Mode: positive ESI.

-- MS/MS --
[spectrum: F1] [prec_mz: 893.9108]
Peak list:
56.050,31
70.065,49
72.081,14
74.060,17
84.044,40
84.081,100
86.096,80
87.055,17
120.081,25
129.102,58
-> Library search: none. No formula scored well. By mass alone: 129.102 C6H13N2O+, 120.081 C8H10N+, 87.055 C3H7N2O+, 86.096 C5H12N+, 84.081 C5H10N+, 84.044 C4H6NO+, 74.060 C3H8NO+, 72.081 C4H10N+, 70.065 C4H8N+, 56.050 C3H6N+. Often a marker: 120.081 (phenylalanine immonium), 86.096 (leucine or isoleucine immonium), 84.081 (lysine or pipecolate immonium); isomers are possible. Observed at 4.6 min.

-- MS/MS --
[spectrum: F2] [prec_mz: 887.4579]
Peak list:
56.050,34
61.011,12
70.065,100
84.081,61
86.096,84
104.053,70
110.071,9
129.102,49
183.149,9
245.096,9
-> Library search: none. No formula scored well. By mass alone: 129.102 C6H13N2O+, 110.071 C5H8N3+, 86.096 C5H12N+, 84.081 C5H10N+, 70.065 C4H8N+, 56.050 C3H6N+. Often a marker: 86.096 (leucine or isoleucine immonium), 84.081 (lysine or pipecolate immonium), 70.065 (proline immonium); isomers are possible. Observed at 4.1 min.

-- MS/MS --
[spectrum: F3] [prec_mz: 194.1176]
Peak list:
58.065,21 (C3H8N+)
59.049,8 (C3H7O+)
72.044,32 (C3H6NO+)
106.032,9
107.049,17 (C7H7O+)
132.048,25
135.044,100 (C8H7O2+)
148.112,8 (C10H14N+)
149.060,11 (C9H9O2+)
194.117,91 (precursor)
-> Likely formula C11H15NO2 ([M+H]+, ion C11H16NO2+). A better scan would help confirm this. (p = 0.79). Observed at 4.5 min.

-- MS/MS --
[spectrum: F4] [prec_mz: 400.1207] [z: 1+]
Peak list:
60.924,5
67.991,5
89.091,5
141.070,18 (C11H9+)
149.819,5
197.059,11 (C13H9O2+)
261.021,59 (C13H9O4S+)
271.072,6
273.092,12
355.063,100 (C19H15O5S+)
-> Tentative composition C21H22NO5S+. (p = 0.77). Observed at 4.6 min.

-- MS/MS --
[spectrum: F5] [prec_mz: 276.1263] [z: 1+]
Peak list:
58.995,12 (C2H3S+)
86.006,16 (C3H4NS+)
93.070,16 (C7H9+)
97.011,13 (C5H5S+)
132.011,13 (C4H6NO2S+)
154.123,14 (C9H16NO+)
212.110,17 (C11H18NOS+)
230.121,13 (C11H20NO2S+)
258.115,12 (C12H20NO3S+)
276.126,100 (precursor)
-> Tentatively 2-(7-carboxyheptyl)-1,3-thiazolidine-4-carboxylic acid, O=C(O)CCCCCCCC1NC(C(=O)O)CS1 (C12H21NO4S, [M+H]+). Likely class: Carboxylic acids and derivatives. (p = 0.68). Observed at 4.1 min.
Possible structures for C12H21NO4S [M+H]+ (probability): 68% 2-(7-carboxyheptyl)-1,3-thiazolidine-4-carboxylic acid, O=C(O)CCCCCCCC1NC(C(=O)O)CS1 | 32% something else

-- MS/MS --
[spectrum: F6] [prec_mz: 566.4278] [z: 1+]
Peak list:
69.070,12 (C5H9+)
96.081,45 (C6H10N+)
113.107,17 (C6H13N2+)
114.091,100 (C6H12NO+)
209.165,36 (C12H21N2O+)
226.191,12 (C12H24N3O+)
228.159,14 (C12H22NO3+)
322.248,17 (C18H32N3O2+)
548.417,21 (C30H54N5O4+)
566.427,98 (precursor)
-> Tentatively O=C1CCCCCNC(=O)CCCCCNC(=O)CCCCCNC(=O)CCCCCNC(=O)CCCCCN1 (C30H55N5O5, [M+H]+). (p = 0.56). Observed at 4.3 min.
Possible structures for C30H55N5O5 [M+H]+ (probability): 56% O=C1CCCCCNC(=O)CCCCCNC(=O)CCCCCNC(=O)CCCCCNC(=O)CCCCCN1 | 44% something else

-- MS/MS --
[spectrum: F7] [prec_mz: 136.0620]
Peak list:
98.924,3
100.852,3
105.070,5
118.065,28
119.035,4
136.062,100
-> The ion is C5H6N5+. A better scan would help confirm this. Observed at 4.3 min.

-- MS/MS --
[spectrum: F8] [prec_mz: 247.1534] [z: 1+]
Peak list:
55.054,10 (C4H7+)
57.034,9 (C3H5O+)
59.049,7 (C3H7O+)
67.054,100 (C5H7+)
81.070,10 (C6H9+)
83.085,5 (C6H11+)
109.101,88 (C8H13+)
155.106,9 (C9H15O2+)
173.117,50 (C9H17O3+)
229.143,45 (C12H21O4+)
-> Tentatively the lipid MG 9:1;O (C12H22O5, [M+H]+). (p = 0.61). Observed at 4.6 min.

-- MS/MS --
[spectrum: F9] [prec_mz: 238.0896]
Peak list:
58.995,21 (C2H3S+)
86.006,15 (C3H4NS+)
88.039,20 (C3H6NO2+)
107.085,32 (C8H11+)
119.085,14 (C9H11+)
134.096,87 (C9H12N+)
145.088,13 (C10H11N+•)
146.096,11 (C10H12N+)
192.084,22 (C11H14NS+)
238.089,100 (precursor)
-> Tentatively 2-(3,4-dimethylphenyl)-1,3-thiazolidine-4-carboxylic acid, Cc1ccc(C2NC(C(=O)O)CS2)cc1C or a related isomer (C12H15NO2S, [M+H]+). Likely class: Carboxylic acids and derivatives. (p = 0.51). Observed at 4.7 min.
Possible structures for C12H15NO2S [M+H]+ (probability): 30% 2-(3,5-dimethylphenyl)-1,3-thiazolidine-4-carboxylic acid, Cc1cc(C)cc(C2NC(C(=O)O)CS2)c1 | 27% 2-(3,4-dimethylphenyl)-1,3-thiazolidine-4-carboxylic acid, Cc1ccc(C2NC(C(=O)O)CS2)cc1C | 3% 2-(2,5-dimethylphenyl)-1,3-thiazolidine-4-carboxylic acid, Cc1ccc(C)c(C2NC(C(=O)O)CS2)c1 | 40% something else

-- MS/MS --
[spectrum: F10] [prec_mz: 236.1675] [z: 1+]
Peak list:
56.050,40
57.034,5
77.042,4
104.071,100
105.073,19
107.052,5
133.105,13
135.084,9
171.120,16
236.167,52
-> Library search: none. Ranked ion formulas (unconfirmed): C11H26NO2S+ (score 0.86, explains 91%). Top candidate: [M+H]+ of C11H25NO2S. If C11H26NO2S+: assigned ions: 171.120 C10H19S+, 135.084 C6H15OS+, 133.105 C7H17S+, 107.052 C4H11OS+, 104.071 C4H10NO2+, 57.034 C3H5O+, 56.050 C3H6N+. Observed at 4.7 min.

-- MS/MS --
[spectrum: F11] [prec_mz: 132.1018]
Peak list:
72.044,100 (C3H6NO+)
86.096,32 (C5H12N+)
-> Tentatively Leucine, CC(C)CC(N)C(=O)O or a related isomer (C6H13NO2, [M+H]+). Likely class: Carboxylic acids and derivatives. (p = 0.68). Observed at 4.1 min.
Possible structures for C6H13NO2 [M+H]+ (probability): 68% Leucine, CC(C)CC(N)C(=O)O | 4% Isoleucine, CCC(C)C(N)C(=O)O | 28% something else

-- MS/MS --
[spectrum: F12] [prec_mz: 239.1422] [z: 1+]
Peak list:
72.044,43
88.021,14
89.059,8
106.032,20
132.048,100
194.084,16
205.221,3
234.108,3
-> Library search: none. Ranked ion formulas (unconfirmed): C9H23N2O3S+ (score 0.22, explains 62%). Neutral losses: C2H7N to 194.084. By mass alone: 89.059 C4H9O2+. Observed at 4.0 min.

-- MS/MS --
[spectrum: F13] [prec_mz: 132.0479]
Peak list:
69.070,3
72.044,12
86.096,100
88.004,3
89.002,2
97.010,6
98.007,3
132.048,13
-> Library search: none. No formula scored well. By mass alone: 72.044 C3H6NO+. Observed at 4.1 min.

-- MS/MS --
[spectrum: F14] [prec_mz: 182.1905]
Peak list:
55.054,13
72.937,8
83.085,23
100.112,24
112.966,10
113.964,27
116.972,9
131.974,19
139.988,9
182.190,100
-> The ion is C12H24N+. Observed at 4.3 min.

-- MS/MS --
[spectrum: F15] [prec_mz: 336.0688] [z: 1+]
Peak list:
93.054,4
120.081,5
195.109,4
254.096,42 (C19H12N+)
256.112,13 (C19H14N+)
336.068,100 (precursor)
-> Likely formula C19H13NO3S ([M+H]+, ion C19H14NO3S+). Likely class: Quinolines and derivatives. (p = 0.72). Observed at 4.2 min.
Possible structures for C19H13NO3S [M+H]+ (probability): 30% 3-benzo[b]quinolizin-5-ium-11-ylbenzenesulfonic acid, O=S(=O)([O-])c1cccc(-c2c3ccccc3c[n+]3ccccc23)c1 | 16% 2-phenanthridin-6-ylbenzenesulfonic acid, O=S(=O)(O)c1ccccc1-c1nc2ccccc2c2ccccc12 | 54% something else

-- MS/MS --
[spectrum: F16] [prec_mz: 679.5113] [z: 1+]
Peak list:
69.070,10 (C5H9+)
70.065,10 (C4H8N+)
96.081,29 (C6H10N+)
113.107,14 (C6H13N2+)
114.091,100 (C6H12NO+)
209.165,23 (C12H21N2O+)
228.160,15 (C12H22NO3+)
322.248,11 (C18H32N3O2+)
661.495,11
679.511,67 (precursor)
-> [M+H]+ of C36H66N6O6, probably O=C1CCCCCNC(=O)CCCCCNC(=O)CCCCCNC(=O)CCCCCNC(=O)CCCCCNC(=O)CCCCCN1. Likely class: Lactams. (p = 0.72). Observed at 4.5 min.
Possible structures for C36H66N6O6 [M+H]+ (probability): 72% O=C1CCCCCNC(=O)CCCCCNC(=O)CCCCCNC(=O)CCCCCNC(=O)CCCCCNC(=O)CCCCCN1 | 28% something else

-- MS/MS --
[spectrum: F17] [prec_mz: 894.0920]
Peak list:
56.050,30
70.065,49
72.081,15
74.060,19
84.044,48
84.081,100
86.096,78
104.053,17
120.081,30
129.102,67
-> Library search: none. No formula scored well. By mass alone: 129.102 C6H13N2O+, 120.081 C8H10N+, 86.096 C5H12N+, 84.081 C5H10N+, 84.044 C4H6NO+, 74.060 C3H8NO+, 72.081 C4H10N+, 70.065 C4H8N+, 56.050 C3H6N+. Often a marker: 120.081 (phenylalanine immonium), 86.096 (leucine or isoleucine immonium), 84.081 (lysine or pipecolate immonium); isomers are possible. Observed at 4.6 min.

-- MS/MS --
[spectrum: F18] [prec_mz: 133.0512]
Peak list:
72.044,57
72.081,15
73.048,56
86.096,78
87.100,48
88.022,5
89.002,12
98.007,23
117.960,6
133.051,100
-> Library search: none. No formula scored well. By mass alone: 72.081 C4H10N+, 72.044 C3H6NO+. Observed at 4.1 min.

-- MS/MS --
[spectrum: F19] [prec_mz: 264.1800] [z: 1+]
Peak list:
55.055,9 (C4H7+)
57.034,10 (C3H5O+)
67.054,94 (C5H7+)
81.070,14 (C6H9+)
95.085,8 (C7H11+)
109.101,100 (C8H13+)
119.086,7 (C9H11+)
155.106,7 (C9H15O2+)
173.117,53 (C9H17O3+)
229.143,100 (C12H21O4+)
-> Tentatively the lipid MG 9:1;O (C12H22O5, [M+NH4]+). (p = 0.55). Observed at 4.6 min.

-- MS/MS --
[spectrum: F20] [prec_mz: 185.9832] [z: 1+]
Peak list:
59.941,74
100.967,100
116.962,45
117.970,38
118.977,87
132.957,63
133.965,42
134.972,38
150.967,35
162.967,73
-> Reads as inorganic or metal-containing ion. (p = 0.80). Observed at 4.5 min.

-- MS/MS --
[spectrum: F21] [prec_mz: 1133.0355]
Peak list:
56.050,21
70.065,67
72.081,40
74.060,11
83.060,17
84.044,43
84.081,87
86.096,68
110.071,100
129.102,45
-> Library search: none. No formula scored well. By mass alone: 129.102 C6H13N2O+, 110.071 C5H8N3+, 86.096 C5H12N+, 84.081 C5H10N+, 84.044 C4H6NO+, 83.060 C4H7N2+, 74.060 C3H8NO+, 72.081 C4H10N+, 70.065 C4H8N+, 56.050 C3H6N+. Often a marker: 110.071 (histidine immonium), 86.096 (leucine or isoleucine immonium), 84.081 (lysine or pipecolate immonium); isomers are possible. Observed at 4.2 min.

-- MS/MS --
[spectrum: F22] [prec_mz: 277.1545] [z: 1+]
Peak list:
56.050,5 (C3H6N+)
58.995,4
70.065,100 (C4H8N+)
86.006,5
93.070,5 (C7H9+)
97.011,4
120.081,7 (C8H10N+)
180.102,8 (C10H14NO2+)
213.114,4
277.155,16 (precursor)
-> [M+H]+ of C15H20N2O3; probably COC(=O)C(Cc1ccccc1)NC(=O)C1CCCN1 or a near isomer. Likely class: Carboxylic acids and derivatives. (p = 0.72). Observed at 4.0 min.
Possible structures for C15H20N2O3 [M+H]+ (probability): 72% COC(=O)C(Cc1ccccc1)NC(=O)C1CCCN1 | 28% something else

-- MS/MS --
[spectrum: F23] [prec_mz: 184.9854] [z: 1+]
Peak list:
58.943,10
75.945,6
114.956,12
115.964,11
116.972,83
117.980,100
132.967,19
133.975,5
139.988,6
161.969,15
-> Reads as inorganic or metal-containing ion. (p = 0.80). Observed at 4.4 min.

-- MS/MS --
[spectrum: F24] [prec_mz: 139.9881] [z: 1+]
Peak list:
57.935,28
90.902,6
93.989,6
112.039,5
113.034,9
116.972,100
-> Reads as inorganic or metal-containing ion. (p = 0.65). Observed at 4.1 min.

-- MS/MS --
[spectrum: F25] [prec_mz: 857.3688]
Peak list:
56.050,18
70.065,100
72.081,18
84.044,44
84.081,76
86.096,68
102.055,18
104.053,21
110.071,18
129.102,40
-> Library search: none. No formula scored well. By mass alone: 129.102 C6H13N2O+, 110.071 C5H8N3+, 102.055 C4H8NO2+, 86.096 C5H12N+, 84.081 C5H10N+, 84.044 C4H6NO+, 72.081 C4H10N+, 70.065 C4H8N+, 56.050 C3H6N+. Often a marker: 110.071 (histidine immonium), 86.096 (leucine or isoleucine immonium), 84.081 (lysine or pipecolate immonium); isomers are possible. Observed at 4.4 min.

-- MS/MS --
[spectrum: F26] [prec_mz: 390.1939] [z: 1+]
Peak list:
56.050,23 (C3H6N+)
79.054,24 (C6H7+)
81.070,23 (C6H9+)
86.006,21 (C3H4NS+)
93.070,22 (C7H9+)
97.011,29 (C5H5S+)
294.207,22 (C17H28NO3+)
298.147,21 (C15H24NO3S+)
372.183,73 (C18H30NO5S+)
390.194,100 (precursor)
-> Tentative composition C18H32NO6S+. A better scan would help confirm this. (p = 0.78). Observed at 4.7 min.

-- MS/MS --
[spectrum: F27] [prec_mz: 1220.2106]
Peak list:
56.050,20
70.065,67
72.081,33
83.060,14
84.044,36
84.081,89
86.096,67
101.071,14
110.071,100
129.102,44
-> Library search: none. No formula scored well. By mass alone: 129.102 C6H13N2O+, 110.071 C5H8N3+, 101.071 C4H9N2O+, 86.096 C5H12N+, 84.081 C5H10N+, 84.044 C4H6NO+, 83.060 C4H7N2+, 72.081 C4H10N+, 70.065 C4H8N+, 56.050 C3H6N+. Often a marker: 110.071 (histidine immonium), 86.096 (leucine or isoleucine immonium), 84.081 (lysine or pipecolate immonium); isomers are possible. Observed at 4.2 min.

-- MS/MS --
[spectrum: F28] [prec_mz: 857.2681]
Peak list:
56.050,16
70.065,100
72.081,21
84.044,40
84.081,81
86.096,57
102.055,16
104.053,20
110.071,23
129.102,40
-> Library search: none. No formula scored well. By mass alone: 129.102 C6H13N2O+, 110.071 C5H8N3+, 102.055 C4H8NO2+, 86.096 C5H12N+, 84.081 C5H10N+, 84.044 C4H6NO+, 72.081 C4H10N+, 70.065 C4H8N+, 56.050 C3H6N+. Often a marker: 110.071 (histidine immonium), 86.096 (leucine or isoleucine immonium), 84.081 (lysine or pipecolate immonium); isomers are possible. Observed at 4.4 min.

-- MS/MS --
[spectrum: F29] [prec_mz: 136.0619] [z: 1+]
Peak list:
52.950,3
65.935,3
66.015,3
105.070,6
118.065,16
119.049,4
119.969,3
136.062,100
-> Tentative composition C5H6N5+. Observed at 4.7 min.

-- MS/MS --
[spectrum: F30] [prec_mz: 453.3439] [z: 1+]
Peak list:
55.054,13 (C4H7+)
83.086,6 (C6H11+)
100.112,73 (C6H14N+)
128.070,6 (C6H10NO2+)
139.086,6 (C7H11N2O+)
182.154,21 (C11H20NO+)
209.165,22 (C12H21N2O+)
210.149,24 (C12H20NO2+)
435.332,21 (C24H43N4O3+)
453.343,100 (precursor)
-> Tentatively O=C1CCCCC(=O)NCCCCCCNC(=O)CCCCC(=O)NCCCCCCN1 (C24H44N4O4, [M+H]+). Likely class: Lactams. (p = 0.62). Observed at 4.2 min.
Possible structures for C24H44N4O4 [M+H]+ (probability): 62% O=C1CCCCC(=O)NCCCCCCNC(=O)CCCCC(=O)NCCCCCCN1 | 3% O=C1CCCCCNC(=O)CCCCCNC(=O)CCCCCNC(=O)CCCCCN1 | 35% something else

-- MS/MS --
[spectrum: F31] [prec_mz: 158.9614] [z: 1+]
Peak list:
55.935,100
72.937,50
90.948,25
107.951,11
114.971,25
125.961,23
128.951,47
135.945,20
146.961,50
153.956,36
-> Reads as inorganic or metal-containing ion. (p = 0.80). Observed at 4.3 min.

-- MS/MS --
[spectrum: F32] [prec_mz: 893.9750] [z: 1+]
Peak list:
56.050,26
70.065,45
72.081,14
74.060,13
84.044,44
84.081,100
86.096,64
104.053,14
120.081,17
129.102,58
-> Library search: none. No formula scored well. By mass alone: 129.102 C6H13N2O+, 120.081 C8H10N+, 86.096 C5H12N+, 84.081 C5H10N+, 84.044 C4H6NO+, 74.060 C3H8NO+, 72.081 C4H10N+, 70.065 C4H8N+, 56.050 C3H6N+. Often a marker: 120.081 (phenylalanine immonium), 86.096 (leucine or isoleucine immonium), 84.081 (lysine or pipecolate immonium); isomers are possible. Observed at 4.6 min.

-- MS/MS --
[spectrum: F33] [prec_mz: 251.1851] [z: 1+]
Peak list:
57.034,13 (C3H5O+)
59.049,100 (C3H7O+)
94.046,4
113.017,5
117.091,13 (C6H13O2+)
130.125,4
171.886,4
184.891,4
235.980,4
251.187,5 (precursor)
-> Tentatively Tetrapropylene glycol, CC(O)COC(C)COC(C)COC(C)CO or a related isomer (C12H26O5, [M+H]+). Likely class: Organooxygen compounds. (p = 0.51). Observed at 4.6 min.
Possible structures for C12H26O5 [M+H]+ (probability): 32% Tetrapropylene glycol, CC(O)COC(C)COC(C)COC(C)CO | 7% CC(O)COCC(C)OC(C)COCC(C)O | 6% 1-[2-[2-(2-hydroxypropoxy)propoxy]propoxy]propan-2-ol, CC(O)COCC(C)OCC(C)OCC(C)O | 4% 3-[3-[3-(3-hydroxypropoxy)propoxy]propoxy]propan-1-ol, OCCCOCCCOCCCOCCCO | 51% something else

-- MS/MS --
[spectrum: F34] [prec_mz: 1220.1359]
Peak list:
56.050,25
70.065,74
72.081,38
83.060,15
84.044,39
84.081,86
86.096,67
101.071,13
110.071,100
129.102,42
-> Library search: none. No formula scored well. By mass alone: 129.102 C6H13N2O+, 110.071 C5H8N3+, 101.071 C4H9N2O+, 86.096 C5H12N+, 84.081 C5H10N+, 84.044 C4H6NO+, 83.060 C4H7N2+, 72.081 C4H10N+, 70.065 C4H8N+, 56.050 C3H6N+. Often a marker: 110.071 (histidine immonium), 86.096 (leucine or isoleucine immonium), 84.081 (lysine or pipecolate immonium); isomers are possible. Observed at 4.2 min.

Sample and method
Organism or sample type: Mus musculus
Acquired on: Q Exactive
Preparation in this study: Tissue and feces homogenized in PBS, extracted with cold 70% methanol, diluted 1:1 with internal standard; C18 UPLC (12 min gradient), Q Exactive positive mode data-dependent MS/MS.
Sample metadata: genotype: wild type; material: ileum; extract: 70% methanol
Title: BAAT knockout mouse metabolome
Repository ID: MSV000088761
